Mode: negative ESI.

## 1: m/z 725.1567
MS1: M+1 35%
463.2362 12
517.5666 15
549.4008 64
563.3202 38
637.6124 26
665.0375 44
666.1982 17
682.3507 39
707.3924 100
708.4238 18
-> Best ion formula, uncertain: C31H33O20-. Much of the strong signal is not assigned to this ion. RT = 40.2 min CE 35.

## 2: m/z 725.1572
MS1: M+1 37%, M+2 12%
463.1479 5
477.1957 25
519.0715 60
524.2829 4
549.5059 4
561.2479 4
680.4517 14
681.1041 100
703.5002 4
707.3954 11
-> Best ion formula, uncertain: C31H33O20-. A better scan would help confirm this. Much of the strong signal is not assigned to this ion. RT = 40.3 min CE 35.

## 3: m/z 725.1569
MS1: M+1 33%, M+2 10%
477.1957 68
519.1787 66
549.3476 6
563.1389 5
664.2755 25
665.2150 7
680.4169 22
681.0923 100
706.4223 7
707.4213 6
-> Best ion formula, uncertain: C31H33O20-. A better scan would help confirm this. RT = 40.2 min CE 35.

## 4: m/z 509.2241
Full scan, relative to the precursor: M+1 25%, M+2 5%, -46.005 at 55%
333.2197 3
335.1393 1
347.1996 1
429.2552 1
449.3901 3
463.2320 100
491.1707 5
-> Best ion formula, uncertain: C22H37O13-. A better scan would help confirm this. Much of the strong signal is not assigned to this ion. RT = 40.7 min CE 35.

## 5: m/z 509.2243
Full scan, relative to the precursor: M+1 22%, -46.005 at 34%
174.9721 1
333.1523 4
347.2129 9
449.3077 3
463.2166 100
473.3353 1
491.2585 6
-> Best ion formula, uncertain: C22H37O13-. (p = 0.79). RT = 40.6 min CE 35.
Peak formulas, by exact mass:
- m/z 463.2166 C21H35O11-

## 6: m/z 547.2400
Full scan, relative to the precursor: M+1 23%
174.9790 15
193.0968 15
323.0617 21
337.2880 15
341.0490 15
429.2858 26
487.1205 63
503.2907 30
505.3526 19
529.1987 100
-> Best ion formula, uncertain: C25H39O13-. A better scan would help confirm this. Much of the strong signal is not assigned to this ion. RT = 41.4 min CE 35.

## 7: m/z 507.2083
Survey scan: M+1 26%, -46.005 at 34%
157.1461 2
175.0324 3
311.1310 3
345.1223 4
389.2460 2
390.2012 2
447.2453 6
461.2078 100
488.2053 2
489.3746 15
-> Best ion formula, uncertain: C22H35O13-. Another ion of the same compound would help confirm this. RT = 41.2 min CE 35.

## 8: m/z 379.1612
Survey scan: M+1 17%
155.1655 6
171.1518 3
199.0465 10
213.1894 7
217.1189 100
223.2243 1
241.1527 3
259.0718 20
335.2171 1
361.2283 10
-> Formula candidates: C17H23N4O6- (score 0.14, explains 57%). RT = 40.6 min CE 35.

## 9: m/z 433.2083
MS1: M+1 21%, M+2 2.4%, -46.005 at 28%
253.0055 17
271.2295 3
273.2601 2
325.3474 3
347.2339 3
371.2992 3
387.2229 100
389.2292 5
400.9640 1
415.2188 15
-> Ion formula C20H33O10-; adduct and structure open. A better scan would help confirm this. Much of the strong signal is not assigned to this ion. RT = 40.9 min CE 35.

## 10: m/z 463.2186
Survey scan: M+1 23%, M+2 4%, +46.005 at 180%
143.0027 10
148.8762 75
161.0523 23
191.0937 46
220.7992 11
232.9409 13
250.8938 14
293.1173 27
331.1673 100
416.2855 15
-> Best ion formula, uncertain: C21H35O11-. A better scan would help confirm this. Much of the strong signal is not assigned to this ion. RT = 40.7 min CE 35.

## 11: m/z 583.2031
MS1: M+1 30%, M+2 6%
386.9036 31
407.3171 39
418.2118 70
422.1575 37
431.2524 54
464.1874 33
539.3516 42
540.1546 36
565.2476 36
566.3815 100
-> Best ion formula, uncertain: C27H35O14-. A better scan would help confirm this. Much of the strong signal is not assigned to this ion. RT = 40.7 min CE 35.

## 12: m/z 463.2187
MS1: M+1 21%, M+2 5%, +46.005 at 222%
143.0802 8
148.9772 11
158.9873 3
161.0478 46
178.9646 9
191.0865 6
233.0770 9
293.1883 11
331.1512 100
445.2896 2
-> Best ion formula, uncertain: C21H35O11-. A better scan would help confirm this. Much of the strong signal is not assigned to this ion. RT = 40.3 min CE 35.

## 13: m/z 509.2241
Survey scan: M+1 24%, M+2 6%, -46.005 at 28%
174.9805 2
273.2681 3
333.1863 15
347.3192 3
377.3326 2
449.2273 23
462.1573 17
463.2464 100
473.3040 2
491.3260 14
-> Best ion formula, uncertain: C22H37O13-. A better scan would help confirm this. Much of the strong signal is not assigned to this ion. RT = 41.1 min CE 35.

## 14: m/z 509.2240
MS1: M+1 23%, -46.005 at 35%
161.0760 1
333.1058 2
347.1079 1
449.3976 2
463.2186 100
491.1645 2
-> Best ion formula, uncertain: C22H37O13-. (p = 0.65). RT = 40.2 min CE 35.
Peak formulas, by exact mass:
- m/z 463.2186 C21H35O11-

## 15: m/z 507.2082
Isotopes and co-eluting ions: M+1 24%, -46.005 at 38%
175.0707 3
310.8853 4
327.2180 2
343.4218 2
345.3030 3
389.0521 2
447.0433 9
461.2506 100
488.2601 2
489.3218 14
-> Best ion formula, uncertain: C22H35O13-. Another ion of the same compound would help confirm this. Much of the strong signal is not assigned to this ion. RT = 41.1 min CE 35.

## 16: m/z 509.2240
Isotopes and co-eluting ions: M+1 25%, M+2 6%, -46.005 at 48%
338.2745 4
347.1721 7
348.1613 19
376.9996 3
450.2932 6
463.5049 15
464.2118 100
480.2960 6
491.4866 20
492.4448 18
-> Best ion formula, uncertain: C22H37O13-. A better scan would help confirm this. Much of the strong signal is not assigned to this ion. RT = 40.3 min CE 35.

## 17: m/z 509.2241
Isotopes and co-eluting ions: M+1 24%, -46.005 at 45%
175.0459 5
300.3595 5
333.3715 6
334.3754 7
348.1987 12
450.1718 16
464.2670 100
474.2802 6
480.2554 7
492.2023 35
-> Best ion formula, uncertain: C22H37O13-. Another ion of the same compound would help confirm this. Much of the strong signal is not assigned to this ion. RT = 40.3 min CE 35.

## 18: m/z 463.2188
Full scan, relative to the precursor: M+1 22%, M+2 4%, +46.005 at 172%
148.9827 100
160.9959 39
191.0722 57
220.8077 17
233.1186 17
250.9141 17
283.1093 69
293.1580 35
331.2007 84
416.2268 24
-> Best ion formula, uncertain: C21H35O11-. A better scan would help confirm this. Much of the strong signal is not assigned to this ion. RT = 40.9 min CE 35.

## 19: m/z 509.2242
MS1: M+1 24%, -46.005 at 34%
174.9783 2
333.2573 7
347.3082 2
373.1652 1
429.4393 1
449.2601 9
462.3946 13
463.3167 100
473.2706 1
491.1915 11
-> Best ion formula, uncertain: C22H37O13-. A better scan would help confirm this. Much of the strong signal is not assigned to this ion. RT = 41.2 min CE 35.

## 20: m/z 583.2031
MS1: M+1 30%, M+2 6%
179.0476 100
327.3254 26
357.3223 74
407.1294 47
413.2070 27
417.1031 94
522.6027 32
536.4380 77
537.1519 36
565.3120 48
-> Best ion formula, uncertain: C27H35O14-. A better scan would help confirm this. Much of the strong signal is not assigned to this ion. RT = 40.7 min CE 35.

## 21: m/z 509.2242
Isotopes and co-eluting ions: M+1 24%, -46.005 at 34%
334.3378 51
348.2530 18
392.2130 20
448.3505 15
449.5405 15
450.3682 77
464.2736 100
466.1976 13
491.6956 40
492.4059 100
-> Best ion formula, uncertain: C22H37O13-. Much of the strong signal is not assigned to this ion. RT = 41.3 min CE 35.

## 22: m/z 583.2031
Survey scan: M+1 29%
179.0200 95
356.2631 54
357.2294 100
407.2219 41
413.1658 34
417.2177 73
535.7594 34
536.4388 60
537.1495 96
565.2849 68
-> Best ion formula, uncertain: C27H35O14-. A better scan would help confirm this. Much of the strong signal is not assigned to this ion. RT = 40.7 min CE 35.

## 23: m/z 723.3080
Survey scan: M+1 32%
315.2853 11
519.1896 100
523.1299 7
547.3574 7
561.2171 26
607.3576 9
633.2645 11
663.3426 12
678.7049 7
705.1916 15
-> Formula candidates: C27H56N4O12PS2- (score 0.18, explains 69%). RT = 40.9 min CE 35.

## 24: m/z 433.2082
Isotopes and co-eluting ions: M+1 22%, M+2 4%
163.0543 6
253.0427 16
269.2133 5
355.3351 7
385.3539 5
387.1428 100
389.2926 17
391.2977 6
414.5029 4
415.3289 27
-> Best ion formula, uncertain: C20H33O10-. A better scan would help confirm this. Much of the strong signal is not assigned to this ion. RT = 40.3 min CE 35.

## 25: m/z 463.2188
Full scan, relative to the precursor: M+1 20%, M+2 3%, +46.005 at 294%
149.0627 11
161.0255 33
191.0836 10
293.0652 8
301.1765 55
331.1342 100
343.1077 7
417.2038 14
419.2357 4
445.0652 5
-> Best ion formula, uncertain: C21H35O11-. A better scan would help confirm this. Much of the strong signal is not assigned to this ion. RT = 41.3 min CE 35.

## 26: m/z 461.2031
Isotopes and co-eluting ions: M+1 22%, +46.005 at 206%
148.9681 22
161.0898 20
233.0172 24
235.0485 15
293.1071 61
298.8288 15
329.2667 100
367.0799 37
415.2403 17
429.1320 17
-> Best ion formula, uncertain: C21H33O11-. A better scan would help confirm this. Much of the strong signal is not assigned to this ion. RT = 40.4 min CE 35.

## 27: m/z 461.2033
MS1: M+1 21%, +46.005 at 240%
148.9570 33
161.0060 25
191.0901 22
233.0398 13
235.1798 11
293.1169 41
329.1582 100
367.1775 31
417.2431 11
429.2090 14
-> Best ion formula, uncertain: C21H33O11-. RT = 40.4 min CE 35.

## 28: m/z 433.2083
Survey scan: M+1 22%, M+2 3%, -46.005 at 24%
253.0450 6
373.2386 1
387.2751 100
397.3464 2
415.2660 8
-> Ion formula C20H33O10-; adduct and structure open. A better scan would help confirm this. Much of the strong signal is not assigned to this ion. RT = 40.9 min CE 35.

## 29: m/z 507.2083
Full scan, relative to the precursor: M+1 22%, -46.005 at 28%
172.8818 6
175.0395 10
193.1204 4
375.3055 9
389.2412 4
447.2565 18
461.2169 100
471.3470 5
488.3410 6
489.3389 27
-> Best ion formula, uncertain: C22H35O13-. Another ion of the same compound would help confirm this. Much of the strong signal is not assigned to this ion. RT = 40.2 min CE 35.

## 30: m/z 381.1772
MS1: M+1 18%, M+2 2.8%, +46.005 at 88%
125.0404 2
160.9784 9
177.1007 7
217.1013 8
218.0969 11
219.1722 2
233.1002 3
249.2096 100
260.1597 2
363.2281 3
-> Formula candidates: C17H25N4O6- (score 0.16, explains 51%). RT = 40.5 min CE 35.

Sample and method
Listed for the study as a whole: Petroselinum crispum, blank sample
Mass spectrometer: LTQ-FT (Thermo Fisher Scientific)
This injection: organism: Petroselinum crispum; tissue: shoot; cultivar: Paramount; treatment: greenhouse grown, 15N labeled
Dataset: LC-MS analysis of parsley
